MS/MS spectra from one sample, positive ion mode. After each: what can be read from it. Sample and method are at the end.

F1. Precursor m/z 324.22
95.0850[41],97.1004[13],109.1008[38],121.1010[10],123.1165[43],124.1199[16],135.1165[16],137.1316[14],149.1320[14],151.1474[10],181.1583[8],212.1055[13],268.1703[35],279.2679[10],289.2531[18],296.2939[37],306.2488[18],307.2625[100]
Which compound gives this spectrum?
Small ions: 151.1474 C11H19+, 149.1320 C11H17+, 137.1316 C10H17+, 135.1165 C10H15+, 123.1165 C9H15+, 121.1010 C9H13+, 109.1008 C8H13+, 97.1004 C7H13+, 95.0850 C7H11+. Observed at 834 s.

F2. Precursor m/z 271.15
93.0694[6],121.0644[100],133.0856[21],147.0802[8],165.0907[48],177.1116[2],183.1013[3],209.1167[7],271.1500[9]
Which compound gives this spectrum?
Small ions: 133.0856 C6H13O3+, 93.0694 C7H9+. Commonly read as 133.0856 (polyethylene glycol unit), though other structures fit. Observed at 874 s.

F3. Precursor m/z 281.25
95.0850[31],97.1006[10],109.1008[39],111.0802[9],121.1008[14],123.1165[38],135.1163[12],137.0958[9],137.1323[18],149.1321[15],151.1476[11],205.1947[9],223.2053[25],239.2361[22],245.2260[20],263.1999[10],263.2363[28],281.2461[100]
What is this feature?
Not annotated. Observed at 806 s.

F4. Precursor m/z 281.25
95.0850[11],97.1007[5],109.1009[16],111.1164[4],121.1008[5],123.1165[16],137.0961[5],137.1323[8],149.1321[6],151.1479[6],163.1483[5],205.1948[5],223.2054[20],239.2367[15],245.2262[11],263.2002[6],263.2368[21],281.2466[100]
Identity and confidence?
Not annotated. Observed at 887 s.

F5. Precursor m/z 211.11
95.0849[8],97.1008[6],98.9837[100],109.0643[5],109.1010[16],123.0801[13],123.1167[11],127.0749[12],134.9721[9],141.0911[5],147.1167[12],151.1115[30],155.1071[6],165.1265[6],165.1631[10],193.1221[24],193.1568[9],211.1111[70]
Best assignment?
Small ions: 147.1167 C11H15+, 123.1167 C9H15+, 123.0801 C8H11O+, 109.1010 C8H13+, 97.1008 C7H13+, 95.0849 C7H11+. Observed at 817 s.

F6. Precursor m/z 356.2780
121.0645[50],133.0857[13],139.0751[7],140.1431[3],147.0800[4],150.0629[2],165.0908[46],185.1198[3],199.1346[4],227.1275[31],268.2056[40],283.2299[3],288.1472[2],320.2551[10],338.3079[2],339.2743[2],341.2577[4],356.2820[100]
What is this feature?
Small ions: 140.1431 C9H18N+, 133.0857 C6H13O3+, 121.0645 C8H9O+. Commonly read as 133.0857 (polyethylene glycol unit), though other structures fit. Observed at 875 s.

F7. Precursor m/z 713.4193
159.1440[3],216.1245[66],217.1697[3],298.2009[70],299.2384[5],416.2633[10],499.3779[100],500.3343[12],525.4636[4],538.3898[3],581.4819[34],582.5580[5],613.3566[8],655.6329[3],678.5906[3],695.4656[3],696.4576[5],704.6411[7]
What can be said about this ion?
Not annotated. Observed at 905 s.

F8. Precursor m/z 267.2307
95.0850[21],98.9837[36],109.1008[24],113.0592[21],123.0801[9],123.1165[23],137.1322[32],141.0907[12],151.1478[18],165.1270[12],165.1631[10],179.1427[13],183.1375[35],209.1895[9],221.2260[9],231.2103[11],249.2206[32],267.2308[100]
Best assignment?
Small ions: 165.1631 C12H21+, 165.1270 C11H17O+, 151.1478 C11H19+, 141.0907 C8H13O2+, 137.1322 C10H17+, 123.1165 C9H15+, 123.0801 C8H11O+, 109.1008 C8H13+, 95.0850 C7H11+. Observed at 888 s.

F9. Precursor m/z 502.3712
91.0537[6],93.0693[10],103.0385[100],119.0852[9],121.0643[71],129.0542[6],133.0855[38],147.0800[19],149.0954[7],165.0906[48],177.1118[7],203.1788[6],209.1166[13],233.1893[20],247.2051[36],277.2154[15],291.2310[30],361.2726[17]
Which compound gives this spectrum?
Small ions: 133.0855 C6H13O3+, 119.0852 C9H11+, 103.0385 C4H7O3+, 93.0693 C7H9+, 91.0537 C7H7+. Commonly read as 133.0855 (polyethylene glycol unit), though other structures fit. Observed at 889 s.

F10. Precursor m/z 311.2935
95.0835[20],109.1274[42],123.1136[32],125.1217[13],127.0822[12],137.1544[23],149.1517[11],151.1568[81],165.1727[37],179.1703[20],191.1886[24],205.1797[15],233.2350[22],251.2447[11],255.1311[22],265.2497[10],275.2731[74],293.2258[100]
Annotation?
Unknown. Observed at 810 s.

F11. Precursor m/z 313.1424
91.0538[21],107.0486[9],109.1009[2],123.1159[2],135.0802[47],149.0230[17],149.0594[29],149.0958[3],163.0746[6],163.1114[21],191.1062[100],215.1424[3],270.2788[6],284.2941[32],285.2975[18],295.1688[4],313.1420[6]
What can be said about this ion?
Small ions: 163.1114 C11H15O+, 135.0802 C9H11O+, 91.0538 C7H7+. Commonly read as 91.0538 (benzyl or tropylium), though other structures fit. Observed at 758 s.

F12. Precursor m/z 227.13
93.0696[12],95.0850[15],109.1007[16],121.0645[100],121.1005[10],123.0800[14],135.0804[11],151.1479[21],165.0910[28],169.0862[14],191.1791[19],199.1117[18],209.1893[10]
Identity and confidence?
Small ions: 169.0862 C9H13O3+, 151.1479 C11H19+, 121.1005 C9H13+, 109.1007 C8H13+, 95.0850 C7H11+, 93.0696 C7H9+. Observed at 905 s.

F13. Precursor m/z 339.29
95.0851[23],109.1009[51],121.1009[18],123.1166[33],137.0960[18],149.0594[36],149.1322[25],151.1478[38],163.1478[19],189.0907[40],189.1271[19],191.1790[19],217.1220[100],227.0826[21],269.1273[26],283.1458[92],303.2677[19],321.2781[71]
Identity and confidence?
Small ions: 163.1478 C12H19+, 151.1478 C11H19+, 149.1322 C11H17+, 137.0960 C9H13O+, 123.1166 C9H15+, 121.1009 C9H13+, 109.1009 C8H13+, 95.0851 C7H11+. Observed at 767 s.

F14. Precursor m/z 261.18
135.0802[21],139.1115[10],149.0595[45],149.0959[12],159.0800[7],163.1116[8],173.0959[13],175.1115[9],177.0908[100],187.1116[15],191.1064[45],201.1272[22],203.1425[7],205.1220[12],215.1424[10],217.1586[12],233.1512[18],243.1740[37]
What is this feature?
Small ions: 139.1115 C9H15O+. Observed at 772 s.

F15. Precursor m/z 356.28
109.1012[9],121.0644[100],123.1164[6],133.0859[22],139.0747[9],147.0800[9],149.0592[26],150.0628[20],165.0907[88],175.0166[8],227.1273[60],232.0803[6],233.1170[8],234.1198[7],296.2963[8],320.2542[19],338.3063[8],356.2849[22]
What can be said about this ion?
Small ions: 133.0859 C6H13O3+, 123.1164 C9H15+, 121.0644 C8H9O+, 109.1012 C8H13+. Commonly read as 133.0859 (polyethylene glycol unit), though other structures fit. Observed at 755 s.

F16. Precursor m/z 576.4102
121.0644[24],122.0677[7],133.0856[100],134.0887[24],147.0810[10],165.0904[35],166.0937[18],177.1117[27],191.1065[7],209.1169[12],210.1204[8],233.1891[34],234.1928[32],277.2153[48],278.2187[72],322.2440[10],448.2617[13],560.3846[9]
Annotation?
Small ions: 133.0856 C6H13O3+, 121.0644 C8H9O+. Commonly read as 133.0856 (polyethylene glycol unit), though other structures fit. Observed at 788 s.

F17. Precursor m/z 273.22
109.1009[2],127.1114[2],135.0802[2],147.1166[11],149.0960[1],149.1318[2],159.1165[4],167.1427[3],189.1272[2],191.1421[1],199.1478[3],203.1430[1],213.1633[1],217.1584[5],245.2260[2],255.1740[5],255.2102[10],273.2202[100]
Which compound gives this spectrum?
Small ions: 167.1427 C11H19O+, 159.1165 C12H15+, 149.1318 C11H17+, 149.0960 C10H13O+, 147.1166 C11H15+, 135.0802 C9H11O+, 127.1114 C8H15O+, 109.1009 C8H13+. Observed at 902 s.

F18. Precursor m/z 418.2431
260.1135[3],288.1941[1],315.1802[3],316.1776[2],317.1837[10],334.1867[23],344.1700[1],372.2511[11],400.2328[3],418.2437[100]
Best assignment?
No confident match or formula. Observed at 860 s.

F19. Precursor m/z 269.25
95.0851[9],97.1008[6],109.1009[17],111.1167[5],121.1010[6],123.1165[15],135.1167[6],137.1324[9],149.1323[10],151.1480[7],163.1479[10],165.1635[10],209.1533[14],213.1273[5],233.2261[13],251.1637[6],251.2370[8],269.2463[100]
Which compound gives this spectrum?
Unassigned. Observed at 918 s.

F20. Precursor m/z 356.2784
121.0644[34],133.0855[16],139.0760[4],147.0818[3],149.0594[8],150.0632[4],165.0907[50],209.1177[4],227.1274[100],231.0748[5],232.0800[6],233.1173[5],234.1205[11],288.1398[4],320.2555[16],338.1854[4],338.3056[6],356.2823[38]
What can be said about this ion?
Small ions: 133.0855 C6H13O3+, 121.0644 C8H9O+. Commonly read as 133.0855 (polyethylene glycol unit), though other structures fit. Observed at 815 s.

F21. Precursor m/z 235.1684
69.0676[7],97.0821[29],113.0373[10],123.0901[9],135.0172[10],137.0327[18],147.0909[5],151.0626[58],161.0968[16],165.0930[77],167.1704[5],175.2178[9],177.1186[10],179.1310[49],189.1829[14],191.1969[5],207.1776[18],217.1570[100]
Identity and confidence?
Unassigned. Observed at 886 s.

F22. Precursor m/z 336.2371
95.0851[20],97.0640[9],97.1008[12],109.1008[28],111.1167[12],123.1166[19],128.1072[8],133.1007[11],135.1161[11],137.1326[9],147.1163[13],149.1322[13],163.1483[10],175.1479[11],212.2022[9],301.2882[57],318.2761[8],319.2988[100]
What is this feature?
Small ions: 163.1483 C12H19+, 149.1322 C11H17+, 137.1326 C10H17+, 135.1161 C10H15+, 133.1007 C10H13+, 128.1072 C7H14NO+, 123.1166 C9H15+, 111.1167 C8H15+, 109.1008 C8H13+, 97.1008 C7H13+, 95.0851 C7H11+. Observed at 901 s.

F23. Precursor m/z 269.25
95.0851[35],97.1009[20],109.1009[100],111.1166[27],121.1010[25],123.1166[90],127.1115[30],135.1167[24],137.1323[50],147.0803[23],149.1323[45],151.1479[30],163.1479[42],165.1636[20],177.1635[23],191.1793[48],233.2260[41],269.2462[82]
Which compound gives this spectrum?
No confident match or formula. Observed at 726 s.

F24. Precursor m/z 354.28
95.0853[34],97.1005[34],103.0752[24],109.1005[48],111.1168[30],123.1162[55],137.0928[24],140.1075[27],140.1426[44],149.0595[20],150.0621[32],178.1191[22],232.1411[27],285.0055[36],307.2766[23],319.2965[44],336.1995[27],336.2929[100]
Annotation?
Small ions: 140.1426 C9H18N+, 123.1162 C9H15+, 111.1168 C8H15+, 109.1005 C8H13+, 103.0752 C5H11O2+, 97.1005 C7H13+, 95.0853 C7H11+. Observed at 818 s.

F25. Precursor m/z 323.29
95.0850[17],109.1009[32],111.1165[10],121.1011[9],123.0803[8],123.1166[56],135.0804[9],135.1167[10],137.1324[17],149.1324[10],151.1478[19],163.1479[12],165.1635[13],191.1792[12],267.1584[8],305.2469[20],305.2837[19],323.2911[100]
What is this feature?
Small ions: 123.1166 C9H15+, 123.0803 C8H11O+, 121.1011 C9H13+, 111.1165 C8H15+, 109.1009 C8H13+, 95.0850 C7H11+. Observed at 917 s.

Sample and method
Organism or sample type: Homo sapiens
Mass spectrometer: LTQ Orbitrap Velos
Extract: MPLEx chloroform phase (lipids)
Material: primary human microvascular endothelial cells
Treatment: mock infection
Method: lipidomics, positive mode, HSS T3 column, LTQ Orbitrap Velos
Time: 24 h
Project: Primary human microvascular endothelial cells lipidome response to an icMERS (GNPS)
